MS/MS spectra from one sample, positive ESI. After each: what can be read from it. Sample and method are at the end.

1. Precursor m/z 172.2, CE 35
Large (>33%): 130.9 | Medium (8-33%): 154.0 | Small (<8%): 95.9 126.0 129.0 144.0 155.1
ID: Ion formula probably C10H22NO+. Retention 527 s.

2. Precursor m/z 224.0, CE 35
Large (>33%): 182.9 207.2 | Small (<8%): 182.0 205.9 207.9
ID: Reads as inorganic or metal-containing ion. Confidence 0.65. Retention 532 s.

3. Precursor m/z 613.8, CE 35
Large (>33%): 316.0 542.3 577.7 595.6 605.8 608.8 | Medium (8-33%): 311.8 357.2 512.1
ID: Reads as inorganic or metal-containing ion. Confidence 0.65. The spectrum may be mixed. Retention 541 s.

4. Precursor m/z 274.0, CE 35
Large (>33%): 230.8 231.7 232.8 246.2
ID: Reads as inorganic or metal-containing ion. Confidence 0.65. Retention 547 s.

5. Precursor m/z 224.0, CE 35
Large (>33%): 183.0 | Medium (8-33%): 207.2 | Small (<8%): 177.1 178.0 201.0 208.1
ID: Reads as inorganic or metal-containing ion. A better scan would help confirm this. Confidence 0.76. Retention 553 s.

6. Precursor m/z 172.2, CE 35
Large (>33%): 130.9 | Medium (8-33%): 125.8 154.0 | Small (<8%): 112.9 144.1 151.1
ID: Ion formula probably C10H22NO+. Retention 558 s.

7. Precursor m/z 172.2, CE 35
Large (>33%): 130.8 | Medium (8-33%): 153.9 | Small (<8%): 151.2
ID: Ion formula probably C10H22NO+. Retention 564 s.

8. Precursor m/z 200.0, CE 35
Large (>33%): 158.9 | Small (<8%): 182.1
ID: Reads as inorganic or metal-containing ion. Confidence 0.65. Retention 592 s.

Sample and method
MS platform: LTQ-FT (Thermo Fisher Scientific)
This injection: blank or medium control
Data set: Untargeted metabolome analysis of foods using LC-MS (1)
